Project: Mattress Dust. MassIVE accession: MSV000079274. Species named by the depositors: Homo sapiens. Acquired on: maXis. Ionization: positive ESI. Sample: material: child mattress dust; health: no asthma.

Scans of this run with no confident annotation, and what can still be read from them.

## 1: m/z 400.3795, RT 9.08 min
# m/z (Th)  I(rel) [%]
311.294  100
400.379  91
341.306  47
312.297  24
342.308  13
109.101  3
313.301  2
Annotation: Likely formula C24H50NO3 ([M]+, ion C24H50NO3+).
Fragment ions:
m/z 311.294 C20H39O2+ (loss of C4H11NO)
m/z 341.306 C21H41O3+ (loss of C3H9N)
m/z 400.379 C24H50NO3+ (precursor)

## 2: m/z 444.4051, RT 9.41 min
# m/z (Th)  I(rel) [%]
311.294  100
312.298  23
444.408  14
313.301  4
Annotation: Tentative composition C26H54NO4+.
Structure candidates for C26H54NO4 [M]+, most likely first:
CCCCCCCCCCCCCCCCCC(=O)OCC[N+](C)(C)CCOCCO (in silico), p=0.11
none of these, p=0.89
Fragment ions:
m/z 311.294 C20H39O2+
m/z 444.408 C26H54NO4+ (precursor)

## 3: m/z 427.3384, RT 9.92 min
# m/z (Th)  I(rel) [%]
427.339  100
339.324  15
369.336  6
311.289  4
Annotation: [M+Na]+ of C23H48O5; a weak lead is 2-[2-[2-(2-pentadecoxyethoxy)ethoxy]ethoxy]ethanol, CCCCCCCCCCCCCCCOCCOCCOCCOCCO or something close to it. This ion alone may not settle the call.
Fragment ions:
m/z 339.324 C22H43O2+ (loss of CH5NaO3)
m/z 369.336 C23H45O3+ (loss of H3NaO2)
m/z 427.339 C23H48NaO5+ (precursor)

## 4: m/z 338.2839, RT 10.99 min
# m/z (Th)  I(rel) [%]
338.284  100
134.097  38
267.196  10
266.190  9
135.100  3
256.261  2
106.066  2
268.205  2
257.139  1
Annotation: [M+H]+ of C24H35N, probably CC(C)(C)CC(C)(C)c1ccc(Nc2ccc(C(C)(C)C)cc2)cc1.
Structure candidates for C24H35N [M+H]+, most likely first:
CC(C)(C)CC(C)(C)c1ccc(Nc2ccc(C(C)(C)C)cc2)cc1, p=0.75
none of these, p=0.25
Fragment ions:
m/z 106.066 C7H8N+
m/z 134.097 C9H12N+
m/z 266.190 C19H24N+ (loss of C5H12)
m/z 268.205 C19H26N+ (loss of C5H10)
m/z 338.284 C24H36N+ (precursor)

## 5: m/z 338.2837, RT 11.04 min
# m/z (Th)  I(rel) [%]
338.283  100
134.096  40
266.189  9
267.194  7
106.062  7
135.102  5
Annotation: [M+H]+ of C24H35N, probably CC(C)(C)CC(C)(C)c1ccc(Nc2ccc(C(C)(C)C)cc2)cc1.
Structure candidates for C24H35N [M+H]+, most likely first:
CC(C)(C)CC(C)(C)c1ccc(Nc2ccc(C(C)(C)C)cc2)cc1, p=0.75
none of these, p=0.25
Fragment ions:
m/z 134.096 C9H12N+
m/z 266.189 C19H24N+ (loss of C5H12)
m/z 338.283 C24H36N+ (precursor)

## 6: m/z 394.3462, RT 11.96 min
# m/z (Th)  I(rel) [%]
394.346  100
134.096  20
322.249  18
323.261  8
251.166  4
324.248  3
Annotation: [M+H]+ of C28H43N; best candidate, uncertain: DODPA, CC(C)(C)CC(C)(C)c1ccc(Nc2ccc(C(C)(C)CC(C)(C)C)cc2)cc1. Likely class: Benzene and substituted derivatives.
Structure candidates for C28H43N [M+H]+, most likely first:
DODPA, CC(C)(C)CC(C)(C)c1ccc(Nc2ccc(C(C)(C)CC(C)(C)C)cc2)cc1, p=0.68
CCCCCC(C)(C)c1ccc(Nc2ccc(C(C)(C)CCCCC)cc2)cc1, p=0.12
CCC(C)(C)C(C)(C)c1ccc(Nc2ccc(C(C)(C)C(C)(C)CC)cc2)cc1, p=0.04
none of these, p=0.16
Fragment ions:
m/z 134.096 C9H12N+
m/z 322.249 C23H32N+ (loss of C5H12)
m/z 394.346 C28H44N+ (precursor)

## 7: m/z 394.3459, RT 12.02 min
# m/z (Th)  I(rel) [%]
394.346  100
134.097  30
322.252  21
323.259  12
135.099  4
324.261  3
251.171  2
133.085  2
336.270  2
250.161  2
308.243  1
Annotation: [M+H]+ of C28H43N; best candidate, uncertain: DODPA, CC(C)(C)CC(C)(C)c1ccc(Nc2ccc(C(C)(C)CC(C)(C)C)cc2)cc1.
Structure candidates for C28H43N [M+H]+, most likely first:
DODPA, CC(C)(C)CC(C)(C)c1ccc(Nc2ccc(C(C)(C)CC(C)(C)C)cc2)cc1, p=0.70
CCCCCC(C)(C)c1ccc(Nc2ccc(C(C)(C)CCCCC)cc2)cc1, p=0.12
CCC(C)(C)C(C)(C)c1ccc(Nc2ccc(C(C)(C)C(C)(C)CC)cc2)cc1, p=0.04
none of these, p=0.14
Fragment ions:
m/z 134.097 C9H12N+
m/z 322.252 C23H32N+ (loss of C5H12)
m/z 336.270 C24H34N+ (loss of C4H10)
m/z 394.346 C28H44N+ (precursor)

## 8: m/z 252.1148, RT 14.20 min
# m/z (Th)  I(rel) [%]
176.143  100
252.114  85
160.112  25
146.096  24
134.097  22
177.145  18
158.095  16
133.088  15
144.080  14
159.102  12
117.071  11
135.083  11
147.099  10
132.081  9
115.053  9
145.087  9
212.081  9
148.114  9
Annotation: Candidate ion formulas, none certain: C14H19ClNO+, score 0.23.

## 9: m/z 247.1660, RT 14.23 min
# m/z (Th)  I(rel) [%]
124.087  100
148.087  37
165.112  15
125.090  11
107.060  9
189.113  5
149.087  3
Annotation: Tentative composition C12H19N6+.
Fragment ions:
m/z 107.060 C6H7N2+
m/z 124.087 C6H10N3+
m/z 148.087 C8H10N3+ (loss of C4H9N3)
m/z 165.112 C8H13N4+ (loss of C4H6N2)
m/z 189.113 C10H13N4+ (loss of C2H6N2)

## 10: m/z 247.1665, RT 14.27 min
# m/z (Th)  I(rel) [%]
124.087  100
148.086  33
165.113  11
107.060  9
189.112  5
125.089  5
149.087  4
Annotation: Tentative composition C12H19N6+.
Fragment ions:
m/z 107.060 C6H7N2+
m/z 124.087 C6H10N3+
m/z 148.086 C8H10N3+ (loss of C4H9N3)
m/z 165.113 C8H13N4+ (loss of C4H6N2)
m/z 189.112 C10H13N4+ (loss of C2H6N2)
